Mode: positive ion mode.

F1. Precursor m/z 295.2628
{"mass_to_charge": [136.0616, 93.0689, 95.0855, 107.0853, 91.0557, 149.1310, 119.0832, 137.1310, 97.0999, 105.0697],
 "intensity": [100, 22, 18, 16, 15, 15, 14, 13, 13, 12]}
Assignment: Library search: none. Formula: undetermined. Fragments with one fitting formula: 97.0999 C7H13+. Retention time: 65 s.

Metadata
Source: Homo sapiens
Mass spectrometer: maXis
This injection: method: RPLC positive mode, maXis impact HD; material: breast milk
Dataset: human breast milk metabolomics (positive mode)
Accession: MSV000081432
